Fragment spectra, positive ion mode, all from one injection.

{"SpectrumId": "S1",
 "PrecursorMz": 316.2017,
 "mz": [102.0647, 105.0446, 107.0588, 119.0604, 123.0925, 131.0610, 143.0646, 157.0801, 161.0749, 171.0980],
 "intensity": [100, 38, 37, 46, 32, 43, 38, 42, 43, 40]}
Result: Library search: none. No confident formula. Small ions: 119.0604 C7H7N2+, 105.0446 C6H5N2+. RT 20 s.

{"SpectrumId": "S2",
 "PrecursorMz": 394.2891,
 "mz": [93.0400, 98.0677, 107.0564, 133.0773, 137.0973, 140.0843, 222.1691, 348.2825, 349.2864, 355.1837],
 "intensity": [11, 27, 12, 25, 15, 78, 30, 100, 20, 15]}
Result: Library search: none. No confident formula. Mass differences fit CH2O2 to 348.2825. RT 153 s.

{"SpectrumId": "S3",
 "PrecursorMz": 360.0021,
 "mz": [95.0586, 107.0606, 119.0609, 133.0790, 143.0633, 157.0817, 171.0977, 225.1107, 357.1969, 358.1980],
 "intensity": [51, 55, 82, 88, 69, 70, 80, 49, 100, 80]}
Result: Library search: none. No confident formula. Small ions: 119.0609 C7H7N2+, 107.0606 C6H7N2+. RT 181 s.

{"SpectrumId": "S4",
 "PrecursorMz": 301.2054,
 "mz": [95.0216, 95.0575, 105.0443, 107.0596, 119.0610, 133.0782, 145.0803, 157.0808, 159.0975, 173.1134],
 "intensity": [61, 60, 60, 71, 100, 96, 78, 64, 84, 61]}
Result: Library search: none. No confident formula. RT 201 s.

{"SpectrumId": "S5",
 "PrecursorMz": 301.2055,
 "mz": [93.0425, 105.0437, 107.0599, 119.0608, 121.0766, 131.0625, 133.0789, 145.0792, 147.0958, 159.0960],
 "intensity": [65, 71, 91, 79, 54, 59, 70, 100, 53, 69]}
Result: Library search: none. No confident formula. RT 242 s.

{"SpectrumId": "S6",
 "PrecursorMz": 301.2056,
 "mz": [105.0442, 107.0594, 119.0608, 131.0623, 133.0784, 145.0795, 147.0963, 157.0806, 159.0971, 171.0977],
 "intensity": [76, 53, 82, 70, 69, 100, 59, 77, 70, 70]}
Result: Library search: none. No confident formula. RT 279 s.

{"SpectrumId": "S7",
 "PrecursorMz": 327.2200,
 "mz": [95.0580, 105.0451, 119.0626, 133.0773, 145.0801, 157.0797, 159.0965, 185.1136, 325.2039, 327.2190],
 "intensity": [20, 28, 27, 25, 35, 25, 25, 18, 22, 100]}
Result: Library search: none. No confident formula. Small ions: 105.0451 C6H5N2+. RT 315 s.

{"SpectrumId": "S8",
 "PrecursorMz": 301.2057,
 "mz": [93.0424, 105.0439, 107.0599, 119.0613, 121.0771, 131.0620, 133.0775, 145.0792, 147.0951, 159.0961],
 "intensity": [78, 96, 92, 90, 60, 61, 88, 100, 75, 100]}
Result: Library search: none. No confident formula. RT 317 s.

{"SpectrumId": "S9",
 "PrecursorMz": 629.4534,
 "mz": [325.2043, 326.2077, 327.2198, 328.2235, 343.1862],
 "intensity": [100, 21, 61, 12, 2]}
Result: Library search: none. Tentative formulas, best first: C37H61N2O6+ 0.31. RT 349 s.

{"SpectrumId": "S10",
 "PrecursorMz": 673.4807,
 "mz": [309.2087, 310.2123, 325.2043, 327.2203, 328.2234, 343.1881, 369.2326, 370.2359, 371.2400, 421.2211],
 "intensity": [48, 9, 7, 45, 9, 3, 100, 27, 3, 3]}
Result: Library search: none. Tentative formulas, best first: C34H70N2NaO7S+ 0.10. RT 373 s.

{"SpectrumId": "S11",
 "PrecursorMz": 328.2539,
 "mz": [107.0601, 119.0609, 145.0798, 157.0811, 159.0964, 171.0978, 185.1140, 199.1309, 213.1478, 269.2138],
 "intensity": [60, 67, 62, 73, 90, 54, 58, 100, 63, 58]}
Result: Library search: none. No confident formula. Small ions: 119.0609 C7H7N2+, 107.0601 C6H7N2+. RT 387 s.

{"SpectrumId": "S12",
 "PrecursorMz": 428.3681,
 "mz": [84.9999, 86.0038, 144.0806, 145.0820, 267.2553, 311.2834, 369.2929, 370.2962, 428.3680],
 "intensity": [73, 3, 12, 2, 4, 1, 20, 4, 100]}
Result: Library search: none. No confident formula. Mass differences fit C3H9N to 369.2929. Small ions: 144.0806 C10H10N+. RT 399 s.

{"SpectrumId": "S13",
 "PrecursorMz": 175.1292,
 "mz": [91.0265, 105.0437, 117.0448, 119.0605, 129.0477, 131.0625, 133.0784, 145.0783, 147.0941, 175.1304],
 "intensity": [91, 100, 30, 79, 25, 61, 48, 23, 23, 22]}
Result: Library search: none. No confident formula. RT 413 s.

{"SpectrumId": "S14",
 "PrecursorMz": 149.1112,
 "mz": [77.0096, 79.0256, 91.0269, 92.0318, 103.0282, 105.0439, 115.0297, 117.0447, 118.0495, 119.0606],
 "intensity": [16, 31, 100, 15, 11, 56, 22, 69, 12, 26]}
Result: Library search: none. No confident formula. RT 415 s.

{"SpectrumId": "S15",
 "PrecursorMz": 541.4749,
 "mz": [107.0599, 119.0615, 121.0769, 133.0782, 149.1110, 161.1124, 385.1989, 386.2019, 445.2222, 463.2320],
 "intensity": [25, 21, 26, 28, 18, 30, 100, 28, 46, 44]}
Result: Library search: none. No confident formula. Small ions: 107.0599 C6H7N2+. RT 417 s.

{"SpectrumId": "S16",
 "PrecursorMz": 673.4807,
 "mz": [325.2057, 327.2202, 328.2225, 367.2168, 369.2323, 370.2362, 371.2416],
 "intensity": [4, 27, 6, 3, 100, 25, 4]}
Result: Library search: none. Tentative formulas, best first: C34H70N2NaO7S+ 0.13. RT 422 s.

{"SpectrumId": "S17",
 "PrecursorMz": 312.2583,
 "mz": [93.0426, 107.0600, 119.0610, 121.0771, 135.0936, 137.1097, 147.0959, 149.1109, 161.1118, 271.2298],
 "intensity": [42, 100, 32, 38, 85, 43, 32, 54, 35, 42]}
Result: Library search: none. No confident formula. Small ions: 107.0600 C6H7N2+. RT 422 s.

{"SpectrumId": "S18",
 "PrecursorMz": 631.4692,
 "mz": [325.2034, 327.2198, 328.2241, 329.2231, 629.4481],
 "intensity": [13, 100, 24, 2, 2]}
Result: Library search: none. Tentative formulas, best first: C37H63N2O6+ 0.36. RT 425 s.

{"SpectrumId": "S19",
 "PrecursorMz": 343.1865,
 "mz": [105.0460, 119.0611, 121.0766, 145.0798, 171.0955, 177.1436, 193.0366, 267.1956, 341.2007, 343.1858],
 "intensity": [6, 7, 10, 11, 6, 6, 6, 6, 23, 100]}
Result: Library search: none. No confident formula. Small ions: 121.0766 C7H9N2+. RT 435 s.

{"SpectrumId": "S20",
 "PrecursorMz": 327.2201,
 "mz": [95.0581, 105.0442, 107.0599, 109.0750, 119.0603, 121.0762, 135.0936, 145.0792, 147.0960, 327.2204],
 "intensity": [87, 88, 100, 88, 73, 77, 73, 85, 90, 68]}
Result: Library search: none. No confident formula. Small ions: 121.0762 C7H9N2+, 119.0603 C7H7N2+, 107.0599 C6H7N2+, 105.0442 C6H5N2+. RT 477 s.

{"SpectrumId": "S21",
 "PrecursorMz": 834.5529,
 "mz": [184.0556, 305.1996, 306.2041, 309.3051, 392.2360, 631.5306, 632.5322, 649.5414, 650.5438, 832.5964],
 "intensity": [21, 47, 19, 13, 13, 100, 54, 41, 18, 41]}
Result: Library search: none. No confident formula. RT 507 s.

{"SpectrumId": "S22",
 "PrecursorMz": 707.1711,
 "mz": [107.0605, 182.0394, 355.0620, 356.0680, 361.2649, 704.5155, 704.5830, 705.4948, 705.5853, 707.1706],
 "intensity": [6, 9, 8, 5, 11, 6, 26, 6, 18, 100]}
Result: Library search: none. No confident formula. Small ions: 107.0605 C6H7N2+. RT 551 s.

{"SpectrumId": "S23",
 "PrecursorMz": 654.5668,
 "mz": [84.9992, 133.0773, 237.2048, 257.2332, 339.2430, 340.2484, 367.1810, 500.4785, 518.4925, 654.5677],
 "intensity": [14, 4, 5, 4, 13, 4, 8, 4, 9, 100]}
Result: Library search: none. No confident formula. RT 552 s.

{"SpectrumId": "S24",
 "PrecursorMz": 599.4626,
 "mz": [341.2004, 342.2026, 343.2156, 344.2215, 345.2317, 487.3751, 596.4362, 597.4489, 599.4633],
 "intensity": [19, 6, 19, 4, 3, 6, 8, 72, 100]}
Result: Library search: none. Tentative formulas, best first: C33H63N2O7+ 0.38. RT 606 s.

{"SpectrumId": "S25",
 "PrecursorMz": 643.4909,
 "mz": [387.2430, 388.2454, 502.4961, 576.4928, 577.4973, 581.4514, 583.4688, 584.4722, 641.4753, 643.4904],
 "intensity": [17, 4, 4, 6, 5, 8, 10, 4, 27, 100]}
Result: Best ion formula, uncertain: C38H68NaO6+. RT 612 s.

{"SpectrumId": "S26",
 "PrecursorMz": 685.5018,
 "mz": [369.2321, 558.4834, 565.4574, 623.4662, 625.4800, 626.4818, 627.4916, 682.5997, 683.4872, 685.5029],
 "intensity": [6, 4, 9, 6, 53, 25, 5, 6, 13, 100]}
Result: Likely formula C40H70O7 ([M+Na]+, ion C40H70NaO7+). (p = 0.88). RT 614 s.
Peaks:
  565.4574 C36H62NaO3+
  625.4800 C38H66NaO5+ loss of C2H4O2
  685.5029 precursor

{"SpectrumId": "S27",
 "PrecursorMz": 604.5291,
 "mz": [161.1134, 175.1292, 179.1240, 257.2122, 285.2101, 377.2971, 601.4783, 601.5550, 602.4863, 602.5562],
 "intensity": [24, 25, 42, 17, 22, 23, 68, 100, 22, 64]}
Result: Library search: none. No confident formula. RT 635 s.

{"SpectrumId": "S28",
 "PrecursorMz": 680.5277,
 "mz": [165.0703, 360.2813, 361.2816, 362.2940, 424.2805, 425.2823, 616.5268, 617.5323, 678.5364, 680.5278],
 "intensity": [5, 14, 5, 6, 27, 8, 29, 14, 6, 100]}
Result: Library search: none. No confident formula. Small ions: 165.0703 C13H9+. RT 640 s.

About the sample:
Sample origin: Sarcophyton glaucum
Mass spectrometer: maXis
This injection: method: C18 reverse phase, ESI positive, maXis; extract: dichloromethane-methanol (1:1); setting: marine, 5-30 m depth; material: soft coral, dried
Project: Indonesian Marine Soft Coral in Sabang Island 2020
